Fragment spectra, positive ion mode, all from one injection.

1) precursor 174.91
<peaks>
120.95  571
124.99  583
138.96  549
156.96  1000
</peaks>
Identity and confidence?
Likely inorganic or metal-containing ion. (p = 0.65). Elutes at 2.2 min.

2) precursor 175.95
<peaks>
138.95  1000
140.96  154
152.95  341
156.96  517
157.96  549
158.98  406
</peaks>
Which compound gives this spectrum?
Likely inorganic or metal-containing ion. (p = 0.65). Elutes at 2.5 min.

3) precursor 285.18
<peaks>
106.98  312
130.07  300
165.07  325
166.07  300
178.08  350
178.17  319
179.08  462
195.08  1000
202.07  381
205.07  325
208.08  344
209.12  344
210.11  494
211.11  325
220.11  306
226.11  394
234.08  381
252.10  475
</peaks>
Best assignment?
Tentative composition C14H25N2O4+. The call may need more than this one scan. Elutes at 3.6 min.

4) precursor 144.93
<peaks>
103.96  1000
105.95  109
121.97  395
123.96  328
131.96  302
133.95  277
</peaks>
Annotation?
Likely inorganic or metal-containing ion. (p = 0.80). Elutes at 6.4 min.

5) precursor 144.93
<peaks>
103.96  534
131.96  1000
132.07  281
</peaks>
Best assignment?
Likely inorganic or metal-containing ion. This scan alone may not settle the call. (p = 0.69). Elutes at 7.2 min.

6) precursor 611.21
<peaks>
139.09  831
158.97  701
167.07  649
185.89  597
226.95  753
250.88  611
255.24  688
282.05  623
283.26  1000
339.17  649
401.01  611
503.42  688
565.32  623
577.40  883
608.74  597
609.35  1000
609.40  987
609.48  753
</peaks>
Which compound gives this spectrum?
Tentative composition C30H36NaO12+. Elutes at 8.5 min.

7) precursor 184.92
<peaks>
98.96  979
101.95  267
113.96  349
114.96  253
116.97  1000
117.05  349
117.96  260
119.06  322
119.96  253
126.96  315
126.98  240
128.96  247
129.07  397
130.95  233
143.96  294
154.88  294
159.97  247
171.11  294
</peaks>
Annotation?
Likely inorganic or metal-containing ion. (p = 0.65). Elutes at 9.4 min.

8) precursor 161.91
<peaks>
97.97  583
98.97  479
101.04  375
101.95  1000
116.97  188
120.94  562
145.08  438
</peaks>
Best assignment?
Likely inorganic or metal-containing ion. (p = 0.65). Elutes at 9.4 min.

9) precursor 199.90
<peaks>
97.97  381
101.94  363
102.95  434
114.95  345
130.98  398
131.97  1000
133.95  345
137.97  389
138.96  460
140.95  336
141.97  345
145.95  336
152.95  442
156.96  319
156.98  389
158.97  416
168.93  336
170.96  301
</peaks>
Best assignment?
Likely inorganic or metal-containing ion. (p = 0.65). Elutes at 9.7 min.

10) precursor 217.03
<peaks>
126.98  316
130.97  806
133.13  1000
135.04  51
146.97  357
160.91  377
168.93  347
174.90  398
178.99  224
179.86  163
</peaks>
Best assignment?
Likely inorganic or metal-containing ion. (p = 0.65). Elutes at 9.7 min.

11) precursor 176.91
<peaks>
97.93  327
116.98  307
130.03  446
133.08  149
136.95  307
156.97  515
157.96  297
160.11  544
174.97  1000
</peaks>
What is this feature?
Likely inorganic or metal-containing ion. (p = 0.65). Elutes at 9.8 min.

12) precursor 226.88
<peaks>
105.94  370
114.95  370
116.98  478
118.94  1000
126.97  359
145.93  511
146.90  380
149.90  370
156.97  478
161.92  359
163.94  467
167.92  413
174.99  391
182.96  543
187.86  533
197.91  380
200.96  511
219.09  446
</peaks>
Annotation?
Likely inorganic or metal-containing ion. (p = 0.65). Elutes at 9.9 min.

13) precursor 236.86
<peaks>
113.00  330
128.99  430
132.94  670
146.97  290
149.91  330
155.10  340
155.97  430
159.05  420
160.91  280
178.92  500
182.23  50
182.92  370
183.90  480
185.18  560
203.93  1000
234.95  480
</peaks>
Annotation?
Likely inorganic or metal-containing ion. (p = 0.65). Elutes at 10.0 min.

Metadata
Acquired on: maXis
Preparation in this study: Compounds diluted from 10 mM DMSO stock into methanol to 10 µM; Kinetex C18 column, 7 min water-acetonitrile gradient with 0.1% formic acid, Bruker maXis qTOF, positive ESI, data-dependent MS/MS.
Sample: material: HETISINE; method: Bruker maXis qTOF, C18, positive ESI, data-dependent MS/MS; extract: methanol; run type: standard
Project: Pretwick Phytochemical Library (NIH)
Accession: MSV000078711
